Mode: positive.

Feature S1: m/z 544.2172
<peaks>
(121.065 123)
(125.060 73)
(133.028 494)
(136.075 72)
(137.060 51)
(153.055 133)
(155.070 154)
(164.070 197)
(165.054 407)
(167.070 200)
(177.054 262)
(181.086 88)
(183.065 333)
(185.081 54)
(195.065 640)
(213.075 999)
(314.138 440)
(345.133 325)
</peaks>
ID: Tentative composition C28H34NO10+. Estimated probability 0.74. Retention 290 s.
Fragment ions: 345.133 C19H21O6+ | 314.138 C18H20NO4+ | 213.075 C10H13O5+ | 195.065 C10H11O4+ | 185.081 C9H13O4+ | 183.065 C9H11O4+ | 181.086 C10H13O3+ | 177.054 C10H9O3+ | 167.070 C9H11O3+ | 165.054 C9H9O3+ | 164.070 C9H10NO2+ | 155.070 C8H11O3+ | 153.055 C8H9O3+ | 137.060 C8H9O2+ | 136.075 C8H10NO+ | 133.028 C8H5O2+ | 125.060 C7H9O2+ | 121.065 C8H9O+

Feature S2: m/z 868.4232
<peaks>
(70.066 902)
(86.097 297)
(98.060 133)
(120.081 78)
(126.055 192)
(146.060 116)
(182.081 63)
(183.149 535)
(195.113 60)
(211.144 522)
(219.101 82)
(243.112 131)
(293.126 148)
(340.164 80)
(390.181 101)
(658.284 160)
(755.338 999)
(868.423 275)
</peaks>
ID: Small ions: 126.055 C6H8NO2+, 120.081 C8H10N+, 98.060 C5H8NO+, 86.097 C5H12N+. Retention 291 s.

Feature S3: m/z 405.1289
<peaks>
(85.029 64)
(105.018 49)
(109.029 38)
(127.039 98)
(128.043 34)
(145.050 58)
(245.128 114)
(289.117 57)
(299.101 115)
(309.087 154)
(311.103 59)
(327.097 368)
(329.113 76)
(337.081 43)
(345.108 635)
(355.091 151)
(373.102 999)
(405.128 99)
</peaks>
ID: C19H21N2O8+; most likely C19H20N2O8 as [M+H]+. No structure assigned. Estimated probability 0.85. Retention 290 s.
Fragment ions: 405.128 C19H21N2O8+ (precursor) | 373.102 C18H17N2O7+ loss of CH4O | 345.108 C17H17N2O6+ loss of C2H4O2 | 337.081 C18H13N2O5+ loss of CH8O3 | 329.113 C17H17N2O5+ loss of C2H4O3 | 327.097 C17H15N2O5+ loss of C2H6O3 | 311.103 C17H15N2O4+ loss of C2H6O4 | 309.087 C17H13N2O4+ loss of C2H8O4 | 289.117 C15H17N2O4+ | 245.128 C14H17N2O2+ | 145.050 C6H9O4+ | 127.039 C6H7O3+ | 105.018 C3H5O4+ | 85.029 C4H5O2+

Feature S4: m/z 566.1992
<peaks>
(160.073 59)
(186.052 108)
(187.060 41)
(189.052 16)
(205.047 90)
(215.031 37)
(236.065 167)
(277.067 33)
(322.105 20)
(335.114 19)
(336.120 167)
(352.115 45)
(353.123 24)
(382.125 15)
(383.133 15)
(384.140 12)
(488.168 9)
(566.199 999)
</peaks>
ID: C28H33NNaO10+; most likely C28H33NO10 as [M+Na]+. No structure assigned. Estimated probability 0.87. Retention 289 s.
Fragment ions: 566.199 C28H33NNaO10+ (precursor) | 488.168 C26H27NNaO7+ loss of C2H6O3 | 383.133 C18H23O9+ | 382.125 C19H21NNaO6+ | 353.123 C17H21O8+ | 352.115 C18H19NNaO5+ | 336.120 C18H19NNaO4+ | 335.114 C18H18NNaO4+• | 322.105 C17H17NNaO4+ | 236.065 C10H13NaO5+• | 215.031 C10H8NaO4+ | 205.047 C9H10NaO4+ | 189.052 C9H10NaO3+ | 187.060 C8H11O5+ | 186.052 C9H9NNaO2+ | 160.073 C8H11NNaO+

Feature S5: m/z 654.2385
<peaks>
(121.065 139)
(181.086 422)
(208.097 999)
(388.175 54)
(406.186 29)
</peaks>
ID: C30H40NO15+; most likely C30H39NO15 as [M+H]+. No structure assigned. Estimated probability 0.76. Retention 290 s.
Fragment ions: 388.175 C21H26NO6+ | 208.097 C11H14NO3+ | 181.086 C10H13O3+ | 121.065 C8H9O+
Possible structures for C30H39NO15 [M+H]+ (probability): C=CC1C(OC2OC(COC(=O)CC(=O)O)C(O)C(O)C2O)OC=C(C(=O)OC)C1CC1NCCc2cc(OC)c(OC)c(O)c21 (in silico) (0.11) | C=CC1C(OC2OC(COC(=O)CC(=O)O)C(O)C(O)C2O)OC=C(C(=O)OC)C1CC1NCCc2c1cc(OC)c(OC)c2O (in silico) (0.08) | not listed (0.81)

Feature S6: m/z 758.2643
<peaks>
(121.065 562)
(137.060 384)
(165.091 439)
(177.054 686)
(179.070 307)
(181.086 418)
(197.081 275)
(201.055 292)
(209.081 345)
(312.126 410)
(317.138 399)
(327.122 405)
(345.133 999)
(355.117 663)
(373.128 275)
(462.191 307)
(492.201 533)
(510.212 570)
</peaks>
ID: C37H44NO16+; most likely C37H43NO16 as [M+H]+. No structure assigned. Estimated probability 0.75. Retention 292 s.
Fragment ions: 510.212 C28H32NO8+ | 492.201 C28H30NO7+ | 462.191 C27H28NO6+ | 373.128 C20H21O7+ | 355.117 C20H19O6+ | 345.133 C19H21O6+ | 327.122 C19H19O5+ | 317.138 C18H21O5+ | 209.081 C11H13O4+ | 201.055 C12H9O3+ | 197.081 C10H13O4+ | 181.086 C10H13O3+ | 179.070 C10H11O3+ | 177.054 C10H9O3+ | 165.091 C10H13O2+ | 137.060 C8H9O2+ | 121.065 C8H9O+

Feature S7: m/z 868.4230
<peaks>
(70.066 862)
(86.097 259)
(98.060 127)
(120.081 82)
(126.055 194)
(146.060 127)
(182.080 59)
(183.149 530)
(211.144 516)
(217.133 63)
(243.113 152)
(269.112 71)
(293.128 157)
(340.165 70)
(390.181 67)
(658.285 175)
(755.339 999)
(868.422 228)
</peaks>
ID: Small ions: 126.055 C6H8NO2+, 120.081 C8H10N+, 98.060 C5H8NO+, 86.097 C5H12N+. Retention 292 s.

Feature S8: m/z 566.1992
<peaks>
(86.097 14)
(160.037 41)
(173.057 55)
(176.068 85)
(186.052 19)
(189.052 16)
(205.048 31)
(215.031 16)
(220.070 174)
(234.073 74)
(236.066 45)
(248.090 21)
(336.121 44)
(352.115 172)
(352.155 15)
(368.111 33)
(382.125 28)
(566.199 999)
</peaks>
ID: C28H33NNaO10+; most likely C28H33NO10 as [M+Na]+. No structure assigned. A better scan would help confirm this. Estimated probability 0.81. Retention 291 s.
Fragment ions: 566.199 C28H33NNaO10+ (precursor) | 382.125 C19H21NNaO6+ | 368.111 C18H19NNaO6+ | 352.155 C21H22NO4+ | 352.115 C18H19NNaO5+ | 336.121 C18H19NNaO4+ | 248.090 C11H15NNaO4+ | 236.066 C10H13NaO5+• | 234.073 C10H13NNaO4+ | 220.070 C10H13NaO4+• | 215.031 C10H8NaO4+ | 205.048 C9H10NaO4+ | 189.052 C9H10NaO3+ | 186.052 C9H9NNaO2+ | 176.068 C8H11NNaO2+ | 173.057 C9H10NaO2+ | 160.037 C7H7NNaO2+ | 86.097 C5H12N+

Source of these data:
Study organism: Viridiplantae
Acquired on: Orbitrap Fusion
Sample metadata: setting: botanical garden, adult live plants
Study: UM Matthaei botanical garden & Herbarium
Tags: Plant peptides
